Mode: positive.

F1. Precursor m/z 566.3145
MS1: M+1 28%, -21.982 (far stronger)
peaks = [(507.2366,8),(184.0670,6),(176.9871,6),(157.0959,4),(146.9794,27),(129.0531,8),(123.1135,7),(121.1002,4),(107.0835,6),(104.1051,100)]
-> Best ion formula, uncertain: C28H50NNaO7P+. A better scan would help confirm this. Some main peaks are unassigned, so the spectrum may be mixed. Retention 513 s. CE 43.

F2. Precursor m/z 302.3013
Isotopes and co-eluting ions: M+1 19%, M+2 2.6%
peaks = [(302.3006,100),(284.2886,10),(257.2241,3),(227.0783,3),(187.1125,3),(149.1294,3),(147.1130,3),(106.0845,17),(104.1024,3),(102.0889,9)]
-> Unknown. Retention 491 s. CE 22.

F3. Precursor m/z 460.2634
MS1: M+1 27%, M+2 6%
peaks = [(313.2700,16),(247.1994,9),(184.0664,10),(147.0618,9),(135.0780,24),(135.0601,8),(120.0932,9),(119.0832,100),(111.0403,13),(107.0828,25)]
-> Best ion formula, uncertain: C26H38NO6+. A better scan would help confirm this. Some main peaks are unassigned, so the spectrum may be mixed. Retention 513 s. CE 34.

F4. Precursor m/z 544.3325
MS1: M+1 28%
peaks = [(185.0740,2),(184.1225,2),(184.0709,100,"C5H15NO4P+"),(166.0602,5),(146.9802,4),(124.9982,17,"C2H6O4P+"),(105.1088,2),(104.1441,1),(104.1053,61,"C5H14NO+")]
-> Likely the lipid LPC 20:4 (C28H50NO7P, [M+H]+). Retention 506 s. CE 41.

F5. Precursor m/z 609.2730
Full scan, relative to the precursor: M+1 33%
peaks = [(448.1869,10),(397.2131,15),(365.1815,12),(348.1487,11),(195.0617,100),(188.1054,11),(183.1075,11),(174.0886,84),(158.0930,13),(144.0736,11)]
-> Composition C33H41N2O9+; not identified further. A better scan would help confirm this. Retention 518 s. CE 46.

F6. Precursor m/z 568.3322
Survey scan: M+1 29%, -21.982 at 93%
peaks = [(210.1460,3),(198.2198,3),(184.0702,100),(166.0613,12,"C5H13NO3P+"),(135.0760,4),(133.0994,4),(124.9979,29,"C2H6O4P+"),(119.0823,6),(117.0688,7,"C9H9+"),(104.1056,96,"C5H14NO+")]
-> Composition C30H51NO7P+; not identified further. Likely class: Glycerophospholipids. Retention 522 s. CE 43.

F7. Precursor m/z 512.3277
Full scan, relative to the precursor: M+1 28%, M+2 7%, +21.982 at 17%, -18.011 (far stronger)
peaks = [(319.1653,3),(185.0936,6,"C13H13O+"),(185.0773,4),(184.0708,69,"C5H15NO4P+"),(166.0603,9),(145.0948,3),(133.0851,5,"C6H13O3+"),(124.9983,14,"C2H6O4P+"),(105.1086,6),(104.1056,100,"C5H14NO+")]
-> Tentatively the lipid LPC 16:0;O (C24H50NO8P, [M+H]+). Retention 509 s. CE 39.

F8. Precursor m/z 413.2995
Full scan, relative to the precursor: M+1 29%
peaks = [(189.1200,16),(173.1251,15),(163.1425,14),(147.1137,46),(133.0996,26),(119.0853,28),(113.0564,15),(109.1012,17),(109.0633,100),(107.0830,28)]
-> Best ion formula, uncertain: C27H41O3+. A better scan would help confirm this. Retention 513 s. CE 30.6.

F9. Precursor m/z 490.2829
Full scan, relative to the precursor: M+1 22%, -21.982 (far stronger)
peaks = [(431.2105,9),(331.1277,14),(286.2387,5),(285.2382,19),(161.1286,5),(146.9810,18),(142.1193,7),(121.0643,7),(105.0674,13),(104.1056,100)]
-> Fragments with one fitting formula: 121.0643 C8H9O+, 104.1056 C5H14NO+. Commonly read as 104.1056 (choline), though other structures fit. Retention 497 s. CE 37.

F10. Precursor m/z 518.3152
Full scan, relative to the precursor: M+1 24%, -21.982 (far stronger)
peaks = [(459.2394,11),(314.2654,4),(313.2700,24,"C19H37O3+"),(257.2411,4),(192.9501,3),(184.0705,43,"C9H12O4+•"),(177.0005,5),(146.9797,50,"C2H5NaO4P+"),(124.9975,6),(104.1049,100)]
-> Composition C24H50NNaO7P+; not identified further. Likely class: Glycerophospholipids. Retention 515 s. CE 39.

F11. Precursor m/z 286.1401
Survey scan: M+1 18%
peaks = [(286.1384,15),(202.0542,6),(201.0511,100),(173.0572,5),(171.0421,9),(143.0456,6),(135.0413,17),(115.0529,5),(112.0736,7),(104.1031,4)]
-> Best ion formula, uncertain: C17H20NO3+. A better scan would help confirm this. Some main peaks are unassigned, so the spectrum may be mixed. Retention 508 s. CE 20.

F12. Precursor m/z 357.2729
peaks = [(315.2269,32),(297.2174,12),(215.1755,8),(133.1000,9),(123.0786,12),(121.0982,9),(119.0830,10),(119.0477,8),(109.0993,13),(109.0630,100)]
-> Neutral losses: C3H6 to 315.2269. Fragments with one fitting formula: 133.1000 C10H13+. Tentative formulas, best first: C19H37N2O4+ (49% of fragment height). Retention 494 s. CE 26.

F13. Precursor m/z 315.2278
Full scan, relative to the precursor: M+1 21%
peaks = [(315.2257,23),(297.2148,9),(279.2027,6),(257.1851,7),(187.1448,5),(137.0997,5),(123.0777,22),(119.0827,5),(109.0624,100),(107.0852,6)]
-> Best ion formula, uncertain: C21H31O2+. A better scan would help confirm this. Some main peaks are unassigned, so the spectrum may be mixed. Retention 523 s. CE 23.

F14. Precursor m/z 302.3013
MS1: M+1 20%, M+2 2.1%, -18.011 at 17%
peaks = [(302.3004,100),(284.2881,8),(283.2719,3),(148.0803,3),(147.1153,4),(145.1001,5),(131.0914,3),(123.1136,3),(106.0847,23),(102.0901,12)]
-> Not annotated. Retention 500 s. CE 22.

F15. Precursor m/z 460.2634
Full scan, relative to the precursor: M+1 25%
peaks = [(297.1189,5),(231.0748,2),(159.1110,4),(136.0823,2),(135.0783,19),(133.0605,5),(120.0856,7),(119.0837,100,"C9H11+"),(109.0625,4),(107.0840,18,"C8H11+")]
-> Best ion formula, uncertain: C26H38NO6+. A better scan would help confirm this. Retention 490 s. CE 34.

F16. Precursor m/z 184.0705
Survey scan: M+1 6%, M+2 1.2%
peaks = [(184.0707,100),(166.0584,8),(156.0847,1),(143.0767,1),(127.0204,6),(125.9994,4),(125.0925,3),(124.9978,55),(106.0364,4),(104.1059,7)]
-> Neutral losses: C3H9N to 124.9978. Tentative formulas, best first: C7H10N3O3+ (40% of fragment height). The first would be C7H9N3O3 as [M+H]+. Retention 512 s. CE 12.

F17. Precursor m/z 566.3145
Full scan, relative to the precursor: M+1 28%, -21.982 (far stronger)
peaks = [(507.2338,11),(228.0251,7),(203.1784,6,"C15H23+"),(146.9798,48,"C2H5NaO4P+"),(133.0619,13,"C7H10NaO+"),(129.0499,6),(124.9981,10),(121.0987,7),(105.0698,12,"C8H9+"),(104.1059,100,"C5H14NO+")]
-> Tentatively the lipid LPC 20:4 (C28H50NO7P, [M+Na]+). Retention 523 s. CE 43.

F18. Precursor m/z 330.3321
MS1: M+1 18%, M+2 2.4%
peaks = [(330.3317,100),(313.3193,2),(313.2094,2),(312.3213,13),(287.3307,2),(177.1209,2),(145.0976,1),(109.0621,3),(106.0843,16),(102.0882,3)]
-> Best ion formula, uncertain: C20H44NO2+. A better scan would help confirm this. Retention 512 s. CE 24.

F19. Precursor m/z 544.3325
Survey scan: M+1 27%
peaks = [(185.0738,4),(184.1451,2),(184.0714,100,"C5H15NO4P+"),(177.9917,1),(166.0598,5),(146.9783,4),(133.1084,2),(133.0972,2),(124.9979,24,"C2H6O4P+"),(104.1059,69,"C5H14NO+")]
-> Likely the lipid LPC 20:4 (C28H50NO7P, [M+H]+). Retention 515 s. CE 41.

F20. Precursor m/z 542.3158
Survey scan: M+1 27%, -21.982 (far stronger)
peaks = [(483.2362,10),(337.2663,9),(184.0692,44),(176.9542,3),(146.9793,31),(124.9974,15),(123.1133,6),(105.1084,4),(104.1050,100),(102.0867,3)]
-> Composition C26H50NNaO7P+; not identified further. This ion alone may not settle the call. Some main peaks are unassigned, so the spectrum may be mixed. Retention 515 s. CE 41.

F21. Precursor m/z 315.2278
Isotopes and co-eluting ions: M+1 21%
peaks = [(315.2277,17,"precursor"),(297.2162,3),(279.2043,3),(219.1676,4),(161.1284,4),(140.1124,4),(133.0967,6),(123.0786,6,"C8H11O+"),(119.0860,4),(109.0630,100,"C7H9O+")]
-> Tentatively progesterone, CC(=O)C1CCC2C3CCC4=CC(=O)CCC4(C)C3CCC12C or a related isomer (C21H30O2, [M+H]+). Likely class: Steroids and steroid derivatives. A better scan would help confirm this. Retention 512 s. CE 23.
Ranked candidates for C21H30O2 [M+H]+: progesterone, CC(=O)C1CCC2C3CCC4=CC(=O)CCC4(C)C3CCC12C (43%) | CC(=O)C1CCC2C1CCC1(C)C2CCC2=CC(=O)CCC21C (12%) | C=C1CCC(O)CC1=CC=C1CCCC2(C)C(C(C)=O)CCC12 (8%) | CC(C)C12CCC3C(CCC4=CC(=O)CCC43C)C1CCC2=O (4%) | CC(=O)C1CCC2C3CCC4=CCC(=O)CC4(C)C3CCC12C (3%) | other (30%)

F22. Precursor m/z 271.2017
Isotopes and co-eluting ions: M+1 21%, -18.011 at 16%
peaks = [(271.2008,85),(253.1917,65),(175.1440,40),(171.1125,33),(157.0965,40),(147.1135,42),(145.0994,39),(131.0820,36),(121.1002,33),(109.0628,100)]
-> Neutral losses: H2O to 253.1917. Fragments with one fitting formula: 121.1002 C9H13+. Retention 500 s. CE 19.

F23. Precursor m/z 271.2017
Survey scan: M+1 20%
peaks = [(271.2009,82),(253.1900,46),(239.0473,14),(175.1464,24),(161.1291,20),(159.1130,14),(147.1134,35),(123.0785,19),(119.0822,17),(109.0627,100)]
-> Neutral losses: H2O to 253.1900. Retention 490 s. CE 19.

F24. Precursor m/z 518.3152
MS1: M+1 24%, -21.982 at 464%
peaks = [(457.2271,3),(314.2699,3),(313.2710,4,"C19H37O3+"),(311.2532,5,"C17H36NaO3+"),(184.0701,46),(166.0611,5),(146.9787,20),(124.9975,7),(121.1003,4,"C9H13+"),(104.1054,100,"C5H14NO+")]
-> Tentatively the lipid LPC 16:0 (C24H50NO7P, [M+Na]+). This ion alone may not settle the call. Retention 506 s. CE 39.

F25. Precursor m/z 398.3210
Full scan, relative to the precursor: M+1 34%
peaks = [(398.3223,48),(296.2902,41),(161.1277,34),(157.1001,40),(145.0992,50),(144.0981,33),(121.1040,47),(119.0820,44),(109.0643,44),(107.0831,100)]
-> Best ion formula, uncertain: C23H44NO4+. A better scan would help confirm this. Some main peaks are unassigned, so the spectrum may be mixed. Retention 517 s. CE 29.4.

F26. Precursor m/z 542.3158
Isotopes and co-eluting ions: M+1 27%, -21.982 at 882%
peaks = [(337.2655,3),(184.0702,67),(166.0621,4),(146.9794,12),(124.9966,13),(119.0830,4),(107.0838,5,"C8H11+"),(105.1075,8),(104.1055,100,"C5H14NO+"),(100.0368,4)]
-> Likely the lipid LPC 18:2 (C26H50NO7P, [M+Na]+). A better scan would help confirm this. Retention 506 s. CE 41.

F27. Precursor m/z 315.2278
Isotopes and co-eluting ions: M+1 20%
peaks = [(315.2269,15,"precursor"),(297.2158,7),(279.2065,4),(201.1625,4,"C15H21+"),(175.1447,4),(159.1150,4,"C12H15+"),(133.0970,4),(123.0789,8,"C8H11O+"),(109.1004,5,"C8H13+"),(109.0632,100,"C7H9O+")]
-> Tentatively progesterone, CC(=O)C1CCC2C3CCC4=CC(=O)CCC4(C)C3CCC12C or a related isomer (C21H30O2, [M+H]+). Likely class: Steroids and steroid derivatives. A better scan would help confirm this. Retention 499 s. CE 23.
Ranked candidates for C21H30O2 [M+H]+: progesterone, CC(=O)C1CCC2C3CCC4=CC(=O)CCC4(C)C3CCC12C (47%) | CC(=O)C1CCC2C1CCC1(C)C2CCC2=CC(=O)CCC21C (14%) | C=C1CCC(O)CC1=CC=C1CCCC2(C)C(C(C)=O)CCC12 (9%) | CC(C)C12CCC3C(CCC4=CC(=O)CCC43C)C1CCC2=O (5%) | CC(=O)C1CCC2C3CCC4=CCC(=O)CC4(C)C3CCC12C (3%) | other (22%)

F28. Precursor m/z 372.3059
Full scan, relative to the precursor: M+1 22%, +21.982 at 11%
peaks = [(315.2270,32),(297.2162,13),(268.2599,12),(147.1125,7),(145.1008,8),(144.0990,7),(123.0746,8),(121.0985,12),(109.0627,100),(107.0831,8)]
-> Best ion formula, uncertain: C21H42NO4+. A better scan would help confirm this. Some main peaks are unassigned, so the spectrum may be mixed. Retention 493 s. CE 27.

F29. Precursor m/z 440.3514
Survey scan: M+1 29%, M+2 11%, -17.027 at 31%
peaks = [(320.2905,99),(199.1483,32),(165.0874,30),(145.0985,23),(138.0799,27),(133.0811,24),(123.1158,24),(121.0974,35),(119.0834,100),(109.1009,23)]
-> Best ion formula, uncertain: C29H46NO2+. A better scan would help confirm this. Some main peaks are unassigned, so the spectrum may be mixed. Retention 493 s. CE 33.

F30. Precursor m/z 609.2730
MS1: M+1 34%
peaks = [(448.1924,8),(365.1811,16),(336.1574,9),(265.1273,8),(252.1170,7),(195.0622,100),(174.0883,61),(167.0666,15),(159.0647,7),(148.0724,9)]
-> Composition C33H41N2O9+; not identified further. Retention 497 s. CE 46.

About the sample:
Species: Homo sapiens
Acquired on: Agilent 6550 QTOF
Clinical group: unexplained infertility
Material: follicular fluid
Method: RPLC positive mode
Sample: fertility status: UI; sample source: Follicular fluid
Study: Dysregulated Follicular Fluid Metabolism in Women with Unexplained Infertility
